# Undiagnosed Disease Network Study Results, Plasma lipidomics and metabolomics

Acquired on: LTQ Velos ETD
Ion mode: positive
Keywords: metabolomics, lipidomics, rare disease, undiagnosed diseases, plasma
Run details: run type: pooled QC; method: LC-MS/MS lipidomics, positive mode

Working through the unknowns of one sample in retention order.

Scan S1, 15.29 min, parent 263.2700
104.9924 10
132.1386 100 C7H18NO+
245.1541 4
What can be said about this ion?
Best ion formula, uncertain: C14H35N2O2+.

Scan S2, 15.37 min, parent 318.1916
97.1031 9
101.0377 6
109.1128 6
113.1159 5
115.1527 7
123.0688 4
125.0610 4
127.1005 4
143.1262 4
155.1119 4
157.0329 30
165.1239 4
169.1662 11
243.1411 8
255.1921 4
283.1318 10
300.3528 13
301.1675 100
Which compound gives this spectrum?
Ion formula C15H28NO6+; adduct and structure open. A better scan would help confirm this.

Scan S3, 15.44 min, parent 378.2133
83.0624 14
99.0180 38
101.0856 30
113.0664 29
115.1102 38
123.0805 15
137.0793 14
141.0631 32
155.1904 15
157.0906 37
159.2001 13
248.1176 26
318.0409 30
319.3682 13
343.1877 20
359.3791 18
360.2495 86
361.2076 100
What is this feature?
Small ions: 123.0805 C8H11O+. No confident formula. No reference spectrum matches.

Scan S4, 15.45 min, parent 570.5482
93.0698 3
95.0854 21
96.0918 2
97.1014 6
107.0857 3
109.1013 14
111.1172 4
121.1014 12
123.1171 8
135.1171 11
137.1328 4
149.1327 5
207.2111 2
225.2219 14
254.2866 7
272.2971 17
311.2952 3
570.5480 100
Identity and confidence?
Small ions: 149.1327 C11H17+, 137.1328 C10H17+, 135.1171 C10H15+, 123.1171 C9H15+, 121.1014 C9H13+, 111.1172 C8H15+, 109.1013 C8H13+, 107.0857 C8H11+, 97.1014 C7H13+, 95.0854 C7H11+, 93.0698 C7H9+. No confident formula. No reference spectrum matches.

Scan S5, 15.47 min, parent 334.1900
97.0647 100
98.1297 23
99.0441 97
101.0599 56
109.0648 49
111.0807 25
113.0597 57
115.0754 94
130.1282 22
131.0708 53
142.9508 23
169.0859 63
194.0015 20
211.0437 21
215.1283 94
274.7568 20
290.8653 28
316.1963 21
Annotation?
Small ions: 131.0708 C6H11O3+, 115.0754 C6H11O2+, 113.0597 C6H9O2+, 111.0807 C7H11O+, 109.0648 C7H9O+, 101.0599 C5H9O2+, 99.0441 C5H7O2+, 97.0647 C6H9O+. No confident formula. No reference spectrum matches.

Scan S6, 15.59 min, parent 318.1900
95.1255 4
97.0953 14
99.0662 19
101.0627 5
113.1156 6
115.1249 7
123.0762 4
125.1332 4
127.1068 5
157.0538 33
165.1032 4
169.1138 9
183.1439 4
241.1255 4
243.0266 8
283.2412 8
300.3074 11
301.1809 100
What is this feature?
Ion formula C15H28NO6+; adduct and structure open. A better scan would help confirm this. Much of the strong signal is not assigned to this ion.

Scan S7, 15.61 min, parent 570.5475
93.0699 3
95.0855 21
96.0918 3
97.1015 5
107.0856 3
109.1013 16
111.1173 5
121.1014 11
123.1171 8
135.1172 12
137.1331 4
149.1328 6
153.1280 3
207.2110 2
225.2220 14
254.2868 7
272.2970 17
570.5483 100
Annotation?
Small ions: 153.1280 C10H17O+, 149.1328 C11H17+, 137.1331 C10H17+, 135.1172 C10H15+, 123.1171 C9H15+, 121.1014 C9H13+, 111.1173 C8H15+, 109.1013 C8H13+, 107.0856 C8H11+, 97.1015 C7H13+, 95.0855 C7H11+, 93.0699 C7H9+. No confident formula. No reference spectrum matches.

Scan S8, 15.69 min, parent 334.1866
97.0647 58 C6H9O+
99.0440 43 C5H7O2+
101.0597 38 C5H9O2+
109.0651 17 C7H9O+
111.0810 18 C7H11O+
113.0595 34 C6H9O2+
115.0755 29 C6H11O2+
120.0921 12
123.0806 14 C8H11O+
125.0592 12 C7H9O2+
127.0750 14 C7H11O2+
131.0709 14 C6H11O3+
157.0865 13 C8H13O3+
169.0859 22 C9H13O3+
215.1281 100 C11H19O4+
287.0543 11
316.1948 12
329.0207 14
Which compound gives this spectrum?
Best ion formula, uncertain: C15H28NO7+. The call may need more than this one scan.

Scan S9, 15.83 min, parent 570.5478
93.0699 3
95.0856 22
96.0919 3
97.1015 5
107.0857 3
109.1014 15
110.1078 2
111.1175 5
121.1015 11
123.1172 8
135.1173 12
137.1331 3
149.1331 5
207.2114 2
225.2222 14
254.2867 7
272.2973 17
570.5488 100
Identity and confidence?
Small ions: 149.1331 C11H17+, 137.1331 C10H17+, 135.1173 C10H15+, 123.1172 C9H15+, 121.1015 C9H13+, 111.1175 C8H15+, 109.1014 C8H13+, 107.0857 C8H11+, 97.1015 C7H13+, 95.0856 C7H11+, 93.0699 C7H9+. No confident formula. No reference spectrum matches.

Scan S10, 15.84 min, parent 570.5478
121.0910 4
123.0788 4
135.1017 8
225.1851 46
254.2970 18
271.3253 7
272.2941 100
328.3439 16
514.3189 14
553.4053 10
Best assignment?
Small ions: 135.1017 C6H15O3+. Candidate ion formulas, none certain: C35H72NO4+ 0.42. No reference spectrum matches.

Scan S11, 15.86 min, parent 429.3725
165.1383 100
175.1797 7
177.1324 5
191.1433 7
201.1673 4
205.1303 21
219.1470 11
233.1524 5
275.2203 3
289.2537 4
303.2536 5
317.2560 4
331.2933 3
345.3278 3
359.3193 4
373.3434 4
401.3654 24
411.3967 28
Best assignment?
Ion formula C29H49O2+; adduct and structure open. A better scan would help confirm this. Much of the strong signal is not assigned to this ion.

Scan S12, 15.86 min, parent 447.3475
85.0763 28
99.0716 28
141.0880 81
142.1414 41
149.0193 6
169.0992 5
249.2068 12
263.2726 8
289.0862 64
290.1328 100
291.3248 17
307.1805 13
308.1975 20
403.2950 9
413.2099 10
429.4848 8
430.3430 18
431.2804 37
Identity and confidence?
Best ion formula, uncertain: C28H47O4+. Much of the strong signal is not assigned to this ion.

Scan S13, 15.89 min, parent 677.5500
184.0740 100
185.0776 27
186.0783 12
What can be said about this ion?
Likely inorganic or metal-containing ion. A better scan would help confirm this.

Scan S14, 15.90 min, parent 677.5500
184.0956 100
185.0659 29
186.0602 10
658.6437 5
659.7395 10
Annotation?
Likely inorganic or metal-containing ion. A better scan would help confirm this.

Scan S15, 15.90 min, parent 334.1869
97.0646 43 C6H9O+
99.0441 31 C5H7O2+
101.0598 23 C5H9O2+
105.1235 9
113.0600 24 C6H9O2+
115.0756 19 C6H11O2+
123.0806 23 C8H11O+
131.0705 17 C6H11O3+
142.0111 11
145.9248 10
169.0861 19 C9H13O3+
194.0524 10
215.1280 100 C11H19O4+
257.9932 8
273.1476 7
277.9784 8
279.3205 8
316.1852 12
Identity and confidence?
Best ion formula, uncertain: C15H28NO7+. The call may need more than this one scan.

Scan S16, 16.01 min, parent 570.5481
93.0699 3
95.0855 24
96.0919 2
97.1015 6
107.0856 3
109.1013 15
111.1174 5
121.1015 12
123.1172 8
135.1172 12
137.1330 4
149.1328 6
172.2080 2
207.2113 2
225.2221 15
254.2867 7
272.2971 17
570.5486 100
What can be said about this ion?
Small ions: 149.1328 C11H17+, 137.1330 C10H17+, 135.1172 C10H15+, 123.1172 C9H15+, 121.1015 C9H13+, 111.1174 C8H15+, 109.1013 C8H13+, 107.0856 C8H11+, 97.1015 C7H13+, 95.0855 C7H11+, 93.0699 C7H9+. No confident formula. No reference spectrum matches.

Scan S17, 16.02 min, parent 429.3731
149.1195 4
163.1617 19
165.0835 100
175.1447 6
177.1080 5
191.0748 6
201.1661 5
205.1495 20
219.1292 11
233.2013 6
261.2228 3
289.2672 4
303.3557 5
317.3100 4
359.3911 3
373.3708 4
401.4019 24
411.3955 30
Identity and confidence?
Ion formula C29H49O2+; adduct and structure open. A better scan would help confirm this. Much of the strong signal is not assigned to this ion.

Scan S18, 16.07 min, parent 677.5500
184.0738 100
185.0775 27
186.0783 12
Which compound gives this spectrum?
Likely inorganic or metal-containing ion. A better scan would help confirm this.

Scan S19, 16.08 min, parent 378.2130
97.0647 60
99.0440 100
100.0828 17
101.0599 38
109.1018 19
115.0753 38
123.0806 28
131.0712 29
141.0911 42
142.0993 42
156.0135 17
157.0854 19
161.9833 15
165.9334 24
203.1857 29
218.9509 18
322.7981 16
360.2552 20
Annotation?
Small ions: 141.0911 C8H13O2+, 131.0712 C6H11O3+, 123.0806 C8H11O+, 109.1018 C8H13+, 101.0599 C5H9O2+, 99.0440 C5H7O2+, 97.0647 C6H9O+. Candidate ion formulas, none certain: C17H32NO8+ 0.46. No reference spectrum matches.

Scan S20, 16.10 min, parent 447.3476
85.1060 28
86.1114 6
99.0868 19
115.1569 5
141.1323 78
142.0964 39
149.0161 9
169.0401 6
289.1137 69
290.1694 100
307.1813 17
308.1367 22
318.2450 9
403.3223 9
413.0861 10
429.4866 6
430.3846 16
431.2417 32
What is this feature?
Best ion formula, uncertain: C28H47O4+. A better scan would help confirm this. Much of the strong signal is not assigned to this ion.

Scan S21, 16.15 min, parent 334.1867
91.0539 15 C7H7+
97.0646 47 C6H9O+
99.0440 41 C5H7O2+
101.0596 36 C5H9O2+
109.0648 34 C7H9O+
113.0597 30 C6H9O2+
115.0752 25 C6H11O2+
131.0706 29 C6H11O3+
149.0594 17 C9H9O2+
169.0864 28 C9H13O3+
212.7511 12
215.1287 100 C11H19O4+
241.2728 41
253.0227 13
272.8185 11
298.1774 16
316.2054 16
Identity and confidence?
Best ion formula, uncertain: C15H28NO7+. The call may need more than this one scan.

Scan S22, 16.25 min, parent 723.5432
146.9824 14 C2H5NaO4P+
540.4773 100
541.4800 21
664.4702 40 C36H68NNaO6P+ (loss of C3H9N)
665.4734 10
723.5449 4 C39H77N2NaO6P+ precursor
What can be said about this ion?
Tentatively the lipid SM 34:2;O2 (C39H77N2O6P, [M+Na]+).

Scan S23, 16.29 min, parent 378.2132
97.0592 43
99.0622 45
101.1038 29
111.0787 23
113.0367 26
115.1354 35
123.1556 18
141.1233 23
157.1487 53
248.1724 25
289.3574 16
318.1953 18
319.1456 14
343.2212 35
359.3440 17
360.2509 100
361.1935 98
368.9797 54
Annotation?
No confident formula. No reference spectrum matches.

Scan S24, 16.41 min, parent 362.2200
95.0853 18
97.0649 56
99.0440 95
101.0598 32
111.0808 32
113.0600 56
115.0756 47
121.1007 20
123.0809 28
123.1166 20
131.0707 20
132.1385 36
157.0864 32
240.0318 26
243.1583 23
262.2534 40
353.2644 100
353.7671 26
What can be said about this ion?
Small ions: 157.0864 C8H13O3+, 132.1385 C7H18NO+, 131.0707 C6H11O3+, 123.1166 C9H15+, 123.0809 C8H11O+, 121.1007 C9H13+, 115.0756 C6H11O2+, 113.0600 C6H9O2+, 111.0808 C7H11O+, 101.0598 C5H9O2+, 99.0440 C5H7O2+, 97.0649 C6H9O+, 95.0853 C7H11+. No confident formula. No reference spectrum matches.

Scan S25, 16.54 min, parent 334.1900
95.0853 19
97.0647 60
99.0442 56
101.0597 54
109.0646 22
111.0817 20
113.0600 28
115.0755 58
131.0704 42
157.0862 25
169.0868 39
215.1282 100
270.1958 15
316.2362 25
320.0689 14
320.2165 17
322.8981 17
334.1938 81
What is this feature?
Small ions: 169.0868 C9H13O3+, 157.0862 C8H13O3+, 131.0704 C6H11O3+, 115.0755 C6H11O2+, 113.0600 C6H9O2+, 101.0597 C5H9O2+, 99.0442 C5H7O2+, 95.0853 C7H11+. No confident formula. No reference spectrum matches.
